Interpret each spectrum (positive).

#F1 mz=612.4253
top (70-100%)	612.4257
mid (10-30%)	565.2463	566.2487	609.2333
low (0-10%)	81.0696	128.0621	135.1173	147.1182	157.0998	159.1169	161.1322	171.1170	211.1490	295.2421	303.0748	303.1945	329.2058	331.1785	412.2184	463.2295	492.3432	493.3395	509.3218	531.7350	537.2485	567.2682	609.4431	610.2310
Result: Tentative composition C37H58NO6+. A better scan would help confirm this. Elutes at 7.3 min.

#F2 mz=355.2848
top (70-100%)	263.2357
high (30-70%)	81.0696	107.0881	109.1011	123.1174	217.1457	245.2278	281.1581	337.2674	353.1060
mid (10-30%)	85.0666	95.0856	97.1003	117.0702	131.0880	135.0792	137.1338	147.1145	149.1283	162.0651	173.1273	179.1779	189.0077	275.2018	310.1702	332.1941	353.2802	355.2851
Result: The ion is C21H39O4+. Elutes at 7.3 min.

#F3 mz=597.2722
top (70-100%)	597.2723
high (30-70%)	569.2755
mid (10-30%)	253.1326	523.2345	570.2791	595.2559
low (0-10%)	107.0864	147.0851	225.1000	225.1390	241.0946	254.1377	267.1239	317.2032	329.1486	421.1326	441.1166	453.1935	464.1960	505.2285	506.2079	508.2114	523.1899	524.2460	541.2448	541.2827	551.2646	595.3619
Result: Tentative composition C34H37N4O6+. Confidence 0.57. Elutes at 7.3 min.
Fragment ions: 597.2723 C34H37N4O6+ precursor; 569.2755 C33H37N4O5+ (CO lost); 551.2646 C33H35N4O4+ (CH2O2 lost); 541.2827 C32H37N4O4+ (C2O2 lost); 541.2448 C31H33N4O5+ (C3H4O lost); 523.2345 C31H31N4O4+ (C3H6O2 lost); 508.2114 C32H30NO5+ (C2H7N3O lost); 506.2079 C31H28N3O4+ (C3H9NO2 lost); 464.1960 C29H26N3O3+; 453.1935 C27H25N4O3+; 225.1390 C15H17N2+; 107.0864 C8H11+

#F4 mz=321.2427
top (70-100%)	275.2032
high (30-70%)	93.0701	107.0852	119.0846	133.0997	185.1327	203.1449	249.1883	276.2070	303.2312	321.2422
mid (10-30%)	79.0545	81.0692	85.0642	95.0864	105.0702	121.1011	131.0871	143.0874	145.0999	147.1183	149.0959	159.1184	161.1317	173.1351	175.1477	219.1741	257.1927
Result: The ion is C20H33O3+. A better scan would help confirm this. Elutes at 7.3 min.

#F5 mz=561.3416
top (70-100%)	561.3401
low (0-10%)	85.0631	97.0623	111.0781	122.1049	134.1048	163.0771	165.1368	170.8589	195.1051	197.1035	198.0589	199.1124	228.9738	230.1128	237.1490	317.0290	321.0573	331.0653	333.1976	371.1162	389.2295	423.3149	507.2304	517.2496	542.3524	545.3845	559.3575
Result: Tentative composition C30H50NaO8+. A better scan would help confirm this. Elutes at 7.5 min.

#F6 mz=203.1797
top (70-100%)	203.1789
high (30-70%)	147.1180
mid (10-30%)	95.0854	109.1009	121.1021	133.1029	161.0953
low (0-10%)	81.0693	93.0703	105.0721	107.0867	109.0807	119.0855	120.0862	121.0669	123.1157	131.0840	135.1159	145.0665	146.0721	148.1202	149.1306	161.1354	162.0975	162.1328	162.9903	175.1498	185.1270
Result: The ion is C15H23+. A better scan would help confirm this. Elutes at 7.4 min.

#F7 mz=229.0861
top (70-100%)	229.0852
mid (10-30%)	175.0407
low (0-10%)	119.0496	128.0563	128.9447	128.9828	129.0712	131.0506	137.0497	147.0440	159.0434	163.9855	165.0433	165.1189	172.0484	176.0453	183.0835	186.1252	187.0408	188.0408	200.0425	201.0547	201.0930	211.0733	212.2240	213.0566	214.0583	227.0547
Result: The ion is C14H13O3+. Elutes at 7.4 min.

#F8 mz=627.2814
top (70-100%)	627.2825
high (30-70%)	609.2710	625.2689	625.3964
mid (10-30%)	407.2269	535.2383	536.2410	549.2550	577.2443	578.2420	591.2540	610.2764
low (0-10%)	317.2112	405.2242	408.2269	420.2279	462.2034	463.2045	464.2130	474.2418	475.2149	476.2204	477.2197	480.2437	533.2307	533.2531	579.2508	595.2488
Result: C35H39N4O7+; most likely C35H38N4O7 as [M+H]+. No structure assigned. Elutes at 7.4 min.

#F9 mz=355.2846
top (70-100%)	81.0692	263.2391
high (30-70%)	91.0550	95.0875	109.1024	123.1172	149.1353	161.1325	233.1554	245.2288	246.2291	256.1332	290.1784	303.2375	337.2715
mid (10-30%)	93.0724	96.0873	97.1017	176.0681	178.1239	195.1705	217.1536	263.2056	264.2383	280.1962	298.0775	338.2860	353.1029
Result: The ion is C21H39O4+. Some main peaks are unassigned, so the spectrum may be mixed. Elutes at 7.4 min.

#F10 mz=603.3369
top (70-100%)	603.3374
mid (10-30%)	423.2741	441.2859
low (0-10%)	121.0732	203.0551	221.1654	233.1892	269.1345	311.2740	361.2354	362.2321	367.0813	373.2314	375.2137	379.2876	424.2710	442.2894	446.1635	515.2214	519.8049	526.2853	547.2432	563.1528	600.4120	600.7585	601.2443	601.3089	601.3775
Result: Tentative composition C28H52NaO12+. A better scan would help confirm this. Elutes at 7.4 min.

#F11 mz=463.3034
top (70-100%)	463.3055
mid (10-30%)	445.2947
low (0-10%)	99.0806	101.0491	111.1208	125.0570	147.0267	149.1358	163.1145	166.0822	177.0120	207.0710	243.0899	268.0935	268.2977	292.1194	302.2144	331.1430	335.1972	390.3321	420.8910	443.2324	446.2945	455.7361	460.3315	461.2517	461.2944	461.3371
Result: Tentative composition C25H44NaO6+. Elutes at 7.5 min.

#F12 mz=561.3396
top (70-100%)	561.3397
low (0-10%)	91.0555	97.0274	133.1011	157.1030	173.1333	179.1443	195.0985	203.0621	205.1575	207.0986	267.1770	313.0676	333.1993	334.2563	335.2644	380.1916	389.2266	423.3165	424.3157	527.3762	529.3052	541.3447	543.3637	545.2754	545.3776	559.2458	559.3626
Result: Tentative composition C30H50NaO8+. A better scan would help confirm this. Elutes at 7.5 min.

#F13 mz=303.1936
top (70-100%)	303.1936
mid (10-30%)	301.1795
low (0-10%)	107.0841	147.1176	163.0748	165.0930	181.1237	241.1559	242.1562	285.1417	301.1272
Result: Tentative composition C17H28NaO3+. A better scan would help confirm this. Elutes at 7.3 min.

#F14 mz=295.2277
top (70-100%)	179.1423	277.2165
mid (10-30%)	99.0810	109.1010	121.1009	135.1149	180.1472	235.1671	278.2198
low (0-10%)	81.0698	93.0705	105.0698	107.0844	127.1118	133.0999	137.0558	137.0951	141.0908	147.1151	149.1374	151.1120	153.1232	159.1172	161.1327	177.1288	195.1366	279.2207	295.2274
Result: Tentative composition C18H31O3+. A better scan would help confirm this. Confidence 0.85. Elutes at 7.4 min.
Fragment ions: 295.2274 C18H31O3+ precursor; 277.2165 C18H29O2+ (H2O lost); 179.1423 C12H19O+; 161.1327 C12H17+; 159.1172 C12H15+; 151.1120 C10H15O+; 141.0908 C8H13O2+; 127.1118 C8H15O+; 121.1009 C9H13+; 109.1010 C8H13+; 105.0698 C8H9+; 99.0810 C6H11O+; 93.0705 C7H9+; 81.0698 C6H9+

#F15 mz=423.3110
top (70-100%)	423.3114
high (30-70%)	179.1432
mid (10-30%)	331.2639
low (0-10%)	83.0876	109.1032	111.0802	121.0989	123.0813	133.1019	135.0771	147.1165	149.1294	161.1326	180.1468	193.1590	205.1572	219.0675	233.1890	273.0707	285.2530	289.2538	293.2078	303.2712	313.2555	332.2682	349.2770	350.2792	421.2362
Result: C25H43O5+; most likely C25H42O5 as [M+H]+. No structure assigned. Confidence 0.88. Elutes at 7.5 min.
Fragment ions: 423.3114 C25H43O5+ precursor; 331.2639 C22H35O2+ (C3H8O3 lost); 289.2538 C20H33O+; 193.1590 C13H21O+; 179.1432 C12H19O+; 161.1326 C12H17+; 147.1165 C11H15+; 133.1019 C10H13+; 123.0813 C8H11O+; 111.0802 C7H11O+

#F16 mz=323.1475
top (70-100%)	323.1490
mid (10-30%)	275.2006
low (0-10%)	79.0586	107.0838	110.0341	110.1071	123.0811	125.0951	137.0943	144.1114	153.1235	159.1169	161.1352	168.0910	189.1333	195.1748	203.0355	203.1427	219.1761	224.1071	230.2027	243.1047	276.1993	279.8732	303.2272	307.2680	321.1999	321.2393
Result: Small ions: 159.1169 C12H15+, 123.0811 C8H11O+. Elutes at 7.4 min.

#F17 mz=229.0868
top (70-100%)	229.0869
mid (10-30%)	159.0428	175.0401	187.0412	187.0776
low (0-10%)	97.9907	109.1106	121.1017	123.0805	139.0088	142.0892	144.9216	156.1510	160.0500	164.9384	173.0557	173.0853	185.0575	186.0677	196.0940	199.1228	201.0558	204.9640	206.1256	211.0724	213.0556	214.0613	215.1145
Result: Tentative composition C14H13O3+. Elutes at 7.3 min.

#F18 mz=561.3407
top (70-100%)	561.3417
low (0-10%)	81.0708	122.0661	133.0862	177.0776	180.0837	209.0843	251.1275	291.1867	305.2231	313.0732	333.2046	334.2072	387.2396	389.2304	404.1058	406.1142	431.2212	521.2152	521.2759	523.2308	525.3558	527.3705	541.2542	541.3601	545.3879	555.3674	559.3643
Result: Tentative composition C30H50NaO8+. Elutes at 7.4 min.

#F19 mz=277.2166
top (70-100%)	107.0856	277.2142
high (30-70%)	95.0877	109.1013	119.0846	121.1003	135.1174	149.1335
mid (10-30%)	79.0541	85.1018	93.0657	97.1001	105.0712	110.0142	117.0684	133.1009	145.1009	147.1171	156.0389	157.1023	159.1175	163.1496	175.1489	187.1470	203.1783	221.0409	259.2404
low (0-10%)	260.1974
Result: Ranked ion formulas (unconfirmed): C18H29O2+ (47% of fragment height). Under C18H29O2+: main product ions: 175.1489 C13H19+, 159.1175 C12H15+, 149.1335 C11H17+, 147.1171 C11H15+, 145.1009 C11H13+, 135.1174 C10H15+, 133.1009 C10H13+, 121.1003 C9H13+, 109.1013 C8H13+, 107.0856 C8H11+, 85.1018 C6H13+, 79.0541 C6H7+. Elutes at 7.3 min.

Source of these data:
Organism or sample type: Citrus sinensis
MS platform: maXis 4G
Preparation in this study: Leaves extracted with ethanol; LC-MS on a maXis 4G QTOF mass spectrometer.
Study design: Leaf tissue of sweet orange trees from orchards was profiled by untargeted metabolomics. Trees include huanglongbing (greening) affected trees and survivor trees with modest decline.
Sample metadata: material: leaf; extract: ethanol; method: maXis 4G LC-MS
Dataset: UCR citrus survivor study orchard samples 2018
Keywords: citrus, greening, HLB, leaf, orchard, florida
